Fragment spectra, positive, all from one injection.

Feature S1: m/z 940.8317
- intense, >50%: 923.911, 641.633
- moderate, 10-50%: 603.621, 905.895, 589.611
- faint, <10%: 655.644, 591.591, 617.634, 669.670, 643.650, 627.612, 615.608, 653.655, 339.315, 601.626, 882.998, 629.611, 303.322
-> Tentative composition C60H110NO6+. Retention time: 28.2 min.

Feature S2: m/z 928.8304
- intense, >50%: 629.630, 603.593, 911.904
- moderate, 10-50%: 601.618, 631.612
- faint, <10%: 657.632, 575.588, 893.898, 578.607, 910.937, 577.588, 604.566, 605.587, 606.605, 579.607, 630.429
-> Tentative composition C59H110NO6+. A better scan would help confirm this. Retention time: 28.3 min.

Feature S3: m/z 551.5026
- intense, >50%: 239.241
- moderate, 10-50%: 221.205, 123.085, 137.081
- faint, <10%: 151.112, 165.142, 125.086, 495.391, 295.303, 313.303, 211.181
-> Tentative composition C35H67O4+. A better scan would help confirm this. Retention time: 28.3 min.

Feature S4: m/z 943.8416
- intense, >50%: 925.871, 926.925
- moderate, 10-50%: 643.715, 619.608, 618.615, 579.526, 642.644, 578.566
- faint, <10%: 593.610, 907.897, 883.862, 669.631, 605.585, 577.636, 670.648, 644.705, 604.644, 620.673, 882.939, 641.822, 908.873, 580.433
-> Tentative composition C59H111N2O6+. This ion alone may not settle the call. Much of the strong signal is not assigned to this ion. Retention time: 28.3 min.

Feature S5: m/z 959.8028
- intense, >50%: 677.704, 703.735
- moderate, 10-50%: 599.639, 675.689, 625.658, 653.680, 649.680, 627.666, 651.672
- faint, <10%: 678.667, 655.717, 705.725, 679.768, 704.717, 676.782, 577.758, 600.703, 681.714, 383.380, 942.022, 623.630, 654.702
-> Tentative composition C61H108NaO6+. This ion alone may not settle the call. Retention time: 28.6 min.

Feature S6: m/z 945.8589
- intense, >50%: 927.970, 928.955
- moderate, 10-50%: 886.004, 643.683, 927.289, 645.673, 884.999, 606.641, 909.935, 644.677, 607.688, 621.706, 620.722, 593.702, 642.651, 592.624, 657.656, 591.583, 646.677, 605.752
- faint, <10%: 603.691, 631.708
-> Tentative composition C59H113N2O6+. This ion alone may not settle the call. Retention time: 28.8 min.

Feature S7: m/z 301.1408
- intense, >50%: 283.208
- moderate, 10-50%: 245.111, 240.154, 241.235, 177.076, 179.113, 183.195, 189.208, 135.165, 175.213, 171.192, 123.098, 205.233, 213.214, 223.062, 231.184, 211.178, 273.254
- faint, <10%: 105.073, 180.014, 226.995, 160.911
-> Composition C16H22NaO4+; not identified further. This ion alone may not settle the call. Much of the strong signal is not assigned to this ion. Retention time: 28.9 min.

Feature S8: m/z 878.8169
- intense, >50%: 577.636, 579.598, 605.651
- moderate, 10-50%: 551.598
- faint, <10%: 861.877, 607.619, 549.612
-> Tentative composition C55H108NO6+. Retention time: 28.9 min.

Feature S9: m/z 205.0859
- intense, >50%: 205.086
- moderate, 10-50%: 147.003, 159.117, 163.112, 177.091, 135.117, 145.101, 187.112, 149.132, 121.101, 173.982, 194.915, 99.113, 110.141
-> Composition C12H13O3+; not identified further. A better scan would help confirm this. Retention time: 29.3 min.

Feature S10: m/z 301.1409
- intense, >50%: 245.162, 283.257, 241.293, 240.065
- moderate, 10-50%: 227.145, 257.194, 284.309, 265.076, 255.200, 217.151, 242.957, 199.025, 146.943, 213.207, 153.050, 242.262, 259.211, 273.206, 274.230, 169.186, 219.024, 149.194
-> Tentative composition C16H22NaO4+. A better scan would help confirm this. Much of the strong signal is not assigned to this ion. Retention time: 29.4 min.

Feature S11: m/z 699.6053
- intense, >50%: 331.262 [C20H36NaO2+], 699.606 [precursor]
- moderate, 10-50%: 369.352 [C27H45+], 332.265
- faint, <10%: 147.117 [C11H15+], 161.133 [C12H17+], 135.117 [C10H15+], 149.133 [C11H17+], 109.101, 95.086, 370.355, 243.211, 215.180
-> Probably CE 20:2, C47H80O2, as [M+Na]+. Confidence 0.71. Retention time: 29.4 min.

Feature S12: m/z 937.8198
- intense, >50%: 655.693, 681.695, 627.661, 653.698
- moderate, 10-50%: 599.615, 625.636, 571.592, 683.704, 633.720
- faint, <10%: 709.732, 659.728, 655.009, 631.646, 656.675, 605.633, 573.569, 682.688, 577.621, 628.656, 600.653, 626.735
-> Composition C59H110NaO6+; not identified further. A better scan would help confirm this. Retention time: 29.5 min.

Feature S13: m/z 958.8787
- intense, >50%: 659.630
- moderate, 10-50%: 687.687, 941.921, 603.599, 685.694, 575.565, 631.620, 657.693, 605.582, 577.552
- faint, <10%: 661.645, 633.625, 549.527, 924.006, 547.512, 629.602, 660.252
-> Tentative composition C61H116NO6+. Retention time: 29.6 min.

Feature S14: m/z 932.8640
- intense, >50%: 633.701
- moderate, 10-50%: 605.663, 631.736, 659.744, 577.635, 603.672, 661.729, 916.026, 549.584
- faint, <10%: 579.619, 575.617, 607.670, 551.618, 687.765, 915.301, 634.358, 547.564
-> Tentative composition C59H114NO6+. A better scan would help confirm this. Retention time: 29.6 min.

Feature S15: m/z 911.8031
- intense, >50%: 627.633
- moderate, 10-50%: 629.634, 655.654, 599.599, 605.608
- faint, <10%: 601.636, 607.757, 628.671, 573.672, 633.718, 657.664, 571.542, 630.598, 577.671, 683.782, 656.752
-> Composition C57H108NaO6+; not identified further. A better scan would help confirm this. Retention time: 29.6 min.

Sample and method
Species: Homo sapiens
Mass spectrometer: LTQ Orbitrap Velos
Method: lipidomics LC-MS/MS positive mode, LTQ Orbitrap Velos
Treatment: mock infection (no virus)
Extract: chloroform/methanol lipid phase (MPLEx)
Material: hepatocarcinoma cell line cells
Time: 0 h
Dataset: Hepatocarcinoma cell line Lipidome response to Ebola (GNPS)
